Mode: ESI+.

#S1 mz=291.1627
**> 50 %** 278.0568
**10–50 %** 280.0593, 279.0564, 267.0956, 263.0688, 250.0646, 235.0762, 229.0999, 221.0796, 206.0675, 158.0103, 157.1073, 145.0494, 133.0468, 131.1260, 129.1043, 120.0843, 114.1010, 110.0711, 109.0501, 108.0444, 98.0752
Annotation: By mass alone: 114.1010 C5H12N3+. No formula scored well. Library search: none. RT 3.6 min.

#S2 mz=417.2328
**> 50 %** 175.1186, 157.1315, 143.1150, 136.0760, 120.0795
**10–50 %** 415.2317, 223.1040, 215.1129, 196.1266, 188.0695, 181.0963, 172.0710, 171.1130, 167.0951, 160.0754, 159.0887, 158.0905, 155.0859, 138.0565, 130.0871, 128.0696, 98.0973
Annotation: By mass alone: 155.0859 C12H11+, 136.0760 C8H10NO+. Possible markers: 136.0760 (tyrosine immonium). No formula scored well. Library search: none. RT 3.5 min.

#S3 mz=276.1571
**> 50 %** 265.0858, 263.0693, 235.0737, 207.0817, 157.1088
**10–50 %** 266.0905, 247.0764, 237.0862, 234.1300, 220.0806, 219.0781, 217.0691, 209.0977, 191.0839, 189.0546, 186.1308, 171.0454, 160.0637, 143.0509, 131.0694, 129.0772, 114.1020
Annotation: No formula scored well. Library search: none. RT 3.6 min.

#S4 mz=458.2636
**> 50 %** 206.1173 [C12H16NO2+], 201.1230 [C9H17N2O3+], 136.0732
**10–50 %** 458.2611 [C25H36N3O5+ (precursor)], 362.1889, 247.1052 [C13H15N2O3+], 246.1251 [C18H16N+], 243.1303, 240.0967 [C10H14N3O4+], 228.1284, 221.1301 [C17H17+], 204.1023 [C12H14NO2+], 183.1131 [C9H15N2O2+], 158.0943, 147.1104, 137.0801 [C5H13O4+], 129.1022 [C6H13N2O+], 120.0820, 115.0837, 110.0687, 107.0505, 102.0532
Annotation: Likely formula C25H35N3O5 ([M+H]+, ion C25H36N3O5+). Likely class: Phenols. A better scan would help confirm this. (p = 0.85). RT 3.4 min.

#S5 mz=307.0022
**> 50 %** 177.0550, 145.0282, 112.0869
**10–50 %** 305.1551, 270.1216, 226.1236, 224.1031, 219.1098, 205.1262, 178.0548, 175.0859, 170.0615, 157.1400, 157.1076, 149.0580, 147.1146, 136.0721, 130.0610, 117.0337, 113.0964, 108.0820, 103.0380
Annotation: The ion is C10H9ClN4NaO2S+. This ion alone may not settle the call. Some main peaks are unassigned, so the spectrum may be mixed. RT 3.6 min.

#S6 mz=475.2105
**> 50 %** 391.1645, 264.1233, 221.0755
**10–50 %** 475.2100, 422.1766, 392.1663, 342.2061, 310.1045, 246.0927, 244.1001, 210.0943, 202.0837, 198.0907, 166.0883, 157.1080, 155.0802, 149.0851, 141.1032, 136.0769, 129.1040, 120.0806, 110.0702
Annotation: By mass alone: 120.0806 C8H10N+, 110.0702 C5H8N3+. Possible markers: 120.0806 (phenylalanine immonium), 110.0702 (histidine immonium). No formula scored well. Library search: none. RT 3.6 min.

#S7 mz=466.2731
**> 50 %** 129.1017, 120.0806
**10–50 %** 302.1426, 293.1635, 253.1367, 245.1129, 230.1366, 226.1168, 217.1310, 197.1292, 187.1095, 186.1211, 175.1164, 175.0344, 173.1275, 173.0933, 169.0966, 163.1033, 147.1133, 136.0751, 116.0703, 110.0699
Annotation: By mass alone: 120.0806 C8H10N+, 116.0703 C5H10NO2+. Possible markers: 120.0806 (phenylalanine immonium). No formula scored well. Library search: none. RT 3.5 min.

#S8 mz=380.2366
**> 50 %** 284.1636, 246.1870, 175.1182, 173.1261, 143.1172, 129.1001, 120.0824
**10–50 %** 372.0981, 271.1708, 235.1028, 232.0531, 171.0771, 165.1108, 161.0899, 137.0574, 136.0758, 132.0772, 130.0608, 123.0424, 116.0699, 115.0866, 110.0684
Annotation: By mass alone: 136.0758 C8H10NO+, 116.0699 C5H10NO2+, 115.0866 C5H11N2O+. Possible markers: 136.0758 (tyrosine immonium). No formula scored well. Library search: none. RT 3.5 min.

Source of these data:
Organisms in the study include: Homo sapiens, Rattus norvegicus
MS platform: maXis
Preparation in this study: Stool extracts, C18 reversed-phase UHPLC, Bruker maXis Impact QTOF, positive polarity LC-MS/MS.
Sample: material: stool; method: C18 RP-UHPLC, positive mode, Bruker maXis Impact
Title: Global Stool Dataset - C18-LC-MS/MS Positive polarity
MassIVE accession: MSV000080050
